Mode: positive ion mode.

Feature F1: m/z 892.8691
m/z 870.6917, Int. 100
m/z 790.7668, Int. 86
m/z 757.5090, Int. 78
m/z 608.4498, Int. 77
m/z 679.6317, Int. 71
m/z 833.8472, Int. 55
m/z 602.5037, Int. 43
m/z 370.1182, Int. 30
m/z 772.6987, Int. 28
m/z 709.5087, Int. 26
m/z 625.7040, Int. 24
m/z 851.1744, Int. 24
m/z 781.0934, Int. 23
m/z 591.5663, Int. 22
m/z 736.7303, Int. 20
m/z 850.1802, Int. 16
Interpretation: Tentative composition C57H114NO5+. Eluted at 4401 s.

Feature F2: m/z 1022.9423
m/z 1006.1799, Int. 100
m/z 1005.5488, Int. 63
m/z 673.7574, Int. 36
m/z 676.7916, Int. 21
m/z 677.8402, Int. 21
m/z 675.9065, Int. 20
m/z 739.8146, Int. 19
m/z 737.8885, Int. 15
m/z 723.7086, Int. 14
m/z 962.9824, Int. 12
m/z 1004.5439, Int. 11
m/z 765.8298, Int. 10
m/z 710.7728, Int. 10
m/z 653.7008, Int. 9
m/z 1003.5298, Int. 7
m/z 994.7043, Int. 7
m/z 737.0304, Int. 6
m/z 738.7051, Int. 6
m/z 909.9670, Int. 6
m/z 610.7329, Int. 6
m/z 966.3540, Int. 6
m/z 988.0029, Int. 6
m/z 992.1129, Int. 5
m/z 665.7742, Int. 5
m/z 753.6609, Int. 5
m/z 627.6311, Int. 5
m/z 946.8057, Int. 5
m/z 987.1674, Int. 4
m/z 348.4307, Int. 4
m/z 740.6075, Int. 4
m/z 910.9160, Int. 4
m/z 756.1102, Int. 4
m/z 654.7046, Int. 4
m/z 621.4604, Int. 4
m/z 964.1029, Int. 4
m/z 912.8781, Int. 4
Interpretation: Tentative composition C67H124NO5+. Another ion of the same compound would help confirm this. Eluted at 4402 s.

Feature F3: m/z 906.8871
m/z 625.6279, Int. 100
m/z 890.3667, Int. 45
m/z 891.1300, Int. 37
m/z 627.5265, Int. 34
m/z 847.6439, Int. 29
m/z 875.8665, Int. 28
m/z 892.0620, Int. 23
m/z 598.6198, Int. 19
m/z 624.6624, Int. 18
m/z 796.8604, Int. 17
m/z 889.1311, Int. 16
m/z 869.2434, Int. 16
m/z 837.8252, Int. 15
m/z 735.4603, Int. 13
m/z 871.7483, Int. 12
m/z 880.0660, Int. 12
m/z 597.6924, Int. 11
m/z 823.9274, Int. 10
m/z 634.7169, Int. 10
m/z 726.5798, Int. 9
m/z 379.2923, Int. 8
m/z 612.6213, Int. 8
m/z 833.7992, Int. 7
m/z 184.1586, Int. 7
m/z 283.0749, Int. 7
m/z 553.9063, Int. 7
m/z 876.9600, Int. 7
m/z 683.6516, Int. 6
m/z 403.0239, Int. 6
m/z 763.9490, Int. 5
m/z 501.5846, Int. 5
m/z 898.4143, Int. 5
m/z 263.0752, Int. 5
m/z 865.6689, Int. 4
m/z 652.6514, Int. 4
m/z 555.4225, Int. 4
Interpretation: Tentative composition C58H116NO5+. A better scan would help confirm this. Eluted at 4403 s.

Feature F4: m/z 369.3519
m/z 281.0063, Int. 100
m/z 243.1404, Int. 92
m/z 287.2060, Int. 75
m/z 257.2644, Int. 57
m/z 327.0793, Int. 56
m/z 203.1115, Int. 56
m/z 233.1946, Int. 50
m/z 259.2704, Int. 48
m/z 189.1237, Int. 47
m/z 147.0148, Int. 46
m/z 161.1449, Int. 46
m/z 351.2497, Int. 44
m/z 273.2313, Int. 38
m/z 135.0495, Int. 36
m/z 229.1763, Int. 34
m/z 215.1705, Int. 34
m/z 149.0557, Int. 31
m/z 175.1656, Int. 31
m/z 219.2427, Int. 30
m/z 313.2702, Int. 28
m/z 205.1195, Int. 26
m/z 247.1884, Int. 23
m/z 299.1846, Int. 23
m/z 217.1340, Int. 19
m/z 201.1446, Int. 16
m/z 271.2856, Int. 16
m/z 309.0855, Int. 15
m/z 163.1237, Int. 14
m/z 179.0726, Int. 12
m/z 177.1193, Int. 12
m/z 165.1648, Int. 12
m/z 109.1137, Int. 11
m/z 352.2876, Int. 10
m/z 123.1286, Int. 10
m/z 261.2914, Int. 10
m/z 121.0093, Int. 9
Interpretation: Ion formula C27H45+; adduct and structure open. A better scan would help confirm this. Much of the strong signal is not assigned to this ion. Eluted at 4404 s.

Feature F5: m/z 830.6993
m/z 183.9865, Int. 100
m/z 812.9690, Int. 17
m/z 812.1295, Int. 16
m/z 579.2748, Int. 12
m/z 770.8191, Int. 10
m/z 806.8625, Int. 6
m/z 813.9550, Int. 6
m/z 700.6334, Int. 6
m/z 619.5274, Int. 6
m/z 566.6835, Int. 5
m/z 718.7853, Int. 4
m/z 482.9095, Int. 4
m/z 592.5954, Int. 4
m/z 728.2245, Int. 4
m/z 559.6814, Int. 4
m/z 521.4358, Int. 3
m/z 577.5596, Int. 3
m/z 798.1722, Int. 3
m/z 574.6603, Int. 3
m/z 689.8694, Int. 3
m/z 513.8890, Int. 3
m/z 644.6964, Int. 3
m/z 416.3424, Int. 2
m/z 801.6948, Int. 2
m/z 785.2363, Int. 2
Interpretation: Tentative composition C48H97NO7P+. A better scan would help confirm this. Eluted at 4430 s.

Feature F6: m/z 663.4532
m/z 495.2652, Int. 100 C30H40O4P+
m/z 551.3277, Int. 72 C34H48O4P+
m/z 607.3900, Int. 19 C38H56O4P+
m/z 439.2031, Int. 12 C26H32O4P+
Interpretation: Likely Tris(2,4-di-tert-butylphenyl)phosphate, CC(C)(C)c1ccc(OP(=O)(Oc2ccc(C(C)(C)C)cc2C(C)(C)C)Oc2ccc(C(C)(C)C)cc2C(C)(C)C)c(C(C)(C)C)c1 (C42H63O4P, [M+H]+). Likely class: Organic phosphoric acids and derivatives. Confidence 0.80. Eluted at 4436 s.
Possible structures for C42H63O4P [M+H]+ (probability): 0.80 Tris(2,4-di-tert-butylphenyl)phosphate, CC(C)(C)c1ccc(OP(=O)(Oc2ccc(C(C)(C)C)cc2C(C)(C)C)Oc2ccc(C(C)(C)C)cc2C(C)(C)C)c(C(C)(C)C)c1; 0.04 tris(3,5-ditert-butylphenyl) phosphate, CC(C)(C)c1cc(OP(=O)(Oc2cc(C(C)(C)C)cc(C(C)(C)C)c2)Oc2cc(C(C)(C)C)cc(C(C)(C)C)c2)cc(C(C)(C)C)c1; 0.16 none of these

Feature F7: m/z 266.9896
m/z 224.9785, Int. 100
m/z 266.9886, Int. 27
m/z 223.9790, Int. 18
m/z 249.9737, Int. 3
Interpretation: Likely inorganic or metal-containing ion. Confidence 0.80. Eluted at 4441 s.

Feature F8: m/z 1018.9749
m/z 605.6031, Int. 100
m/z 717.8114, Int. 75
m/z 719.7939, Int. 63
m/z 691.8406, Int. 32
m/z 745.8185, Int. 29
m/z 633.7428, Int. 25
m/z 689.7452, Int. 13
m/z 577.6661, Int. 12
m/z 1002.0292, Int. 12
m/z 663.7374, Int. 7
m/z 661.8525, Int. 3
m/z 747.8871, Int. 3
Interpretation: Tentative composition C65H128NO6+. Eluted at 4459 s.

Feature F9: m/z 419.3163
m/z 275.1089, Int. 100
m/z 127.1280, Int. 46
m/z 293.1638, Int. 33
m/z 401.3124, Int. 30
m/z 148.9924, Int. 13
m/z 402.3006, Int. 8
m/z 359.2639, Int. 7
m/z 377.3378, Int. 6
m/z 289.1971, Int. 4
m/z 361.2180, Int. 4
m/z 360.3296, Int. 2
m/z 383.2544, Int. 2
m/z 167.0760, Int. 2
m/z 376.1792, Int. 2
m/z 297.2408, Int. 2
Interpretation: Ion formula C26H43O4+; adduct and structure open. A better scan would help confirm this. Much of the strong signal is not assigned to this ion. Eluted at 4470 s.

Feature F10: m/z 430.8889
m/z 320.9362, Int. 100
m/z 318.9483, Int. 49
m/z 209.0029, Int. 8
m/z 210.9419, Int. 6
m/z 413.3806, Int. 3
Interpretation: Likely inorganic or metal-containing ion. A better scan would help confirm this. Confidence 0.78. Eluted at 4473 s.

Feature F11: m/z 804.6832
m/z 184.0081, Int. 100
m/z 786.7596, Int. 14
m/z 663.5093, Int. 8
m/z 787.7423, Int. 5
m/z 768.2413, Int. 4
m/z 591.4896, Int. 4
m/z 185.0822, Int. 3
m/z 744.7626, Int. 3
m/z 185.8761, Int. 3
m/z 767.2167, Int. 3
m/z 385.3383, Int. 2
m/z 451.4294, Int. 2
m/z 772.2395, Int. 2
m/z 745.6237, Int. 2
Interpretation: Tentative composition C46H95NO7P+. A better scan would help confirm this. Eluted at 4480 s.

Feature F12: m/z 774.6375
m/z 184.0509, Int. 100 C12H8O2+•
m/z 756.7327, Int. 13
m/z 757.7233, Int. 7
m/z 738.8585, Int. 6
m/z 185.0378, Int. 5
m/z 575.3109, Int. 3
m/z 510.5908, Int. 3
m/z 731.5669, Int. 3
m/z 765.8628, Int. 3
m/z 750.8228, Int. 3
m/z 714.6027, Int. 3
m/z 509.5114, Int. 2
Interpretation: Tentative composition C44H89NO7P+. Confidence 0.56. Eluted at 4490 s.

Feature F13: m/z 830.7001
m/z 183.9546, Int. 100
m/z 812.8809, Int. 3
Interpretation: Tentative composition C48H97NO7P+. Eluted at 4492 s.

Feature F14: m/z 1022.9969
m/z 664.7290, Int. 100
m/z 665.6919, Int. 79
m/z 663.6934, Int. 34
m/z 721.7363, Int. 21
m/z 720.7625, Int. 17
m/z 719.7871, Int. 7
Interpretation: Ion formula C65H130NO6+; adduct and structure open. What was isolated is the M+2 isotope of that ion. Eluted at 4493 s.

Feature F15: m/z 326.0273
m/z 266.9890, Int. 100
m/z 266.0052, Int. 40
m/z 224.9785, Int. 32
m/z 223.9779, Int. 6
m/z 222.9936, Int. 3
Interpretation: Likely inorganic or metal-containing ion. A better scan would help confirm this. Confidence 0.78. Eluted at 4502 s.

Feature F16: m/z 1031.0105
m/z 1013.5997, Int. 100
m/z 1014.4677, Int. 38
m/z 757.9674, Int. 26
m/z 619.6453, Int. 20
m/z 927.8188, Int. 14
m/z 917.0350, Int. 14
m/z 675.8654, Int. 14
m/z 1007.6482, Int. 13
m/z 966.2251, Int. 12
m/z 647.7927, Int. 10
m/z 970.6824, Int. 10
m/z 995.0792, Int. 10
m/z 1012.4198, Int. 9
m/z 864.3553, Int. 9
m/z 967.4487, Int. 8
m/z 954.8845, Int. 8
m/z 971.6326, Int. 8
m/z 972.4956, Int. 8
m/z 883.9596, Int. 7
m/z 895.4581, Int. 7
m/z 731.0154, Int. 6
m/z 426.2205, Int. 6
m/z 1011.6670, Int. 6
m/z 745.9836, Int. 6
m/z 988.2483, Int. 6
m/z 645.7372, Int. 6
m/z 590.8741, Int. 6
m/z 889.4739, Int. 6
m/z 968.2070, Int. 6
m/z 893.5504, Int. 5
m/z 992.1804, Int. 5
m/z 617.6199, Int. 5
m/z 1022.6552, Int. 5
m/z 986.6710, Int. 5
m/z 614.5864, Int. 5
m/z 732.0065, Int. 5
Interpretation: Tentative composition C67H132NO5+. A better scan would help confirm this. Eluted at 4518 s.

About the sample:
Organism or sample type: Homo sapiens
Instrument: LTQ Orbitrap Velos
Study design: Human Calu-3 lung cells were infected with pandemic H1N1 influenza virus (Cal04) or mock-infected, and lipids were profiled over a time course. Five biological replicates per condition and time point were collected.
Treatment: mock infection
Strain: Calu-3
Extract: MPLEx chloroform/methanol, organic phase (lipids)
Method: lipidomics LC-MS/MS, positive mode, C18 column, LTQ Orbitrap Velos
Material: cultured lung cells, lipid extract
Time: 12 h
Study: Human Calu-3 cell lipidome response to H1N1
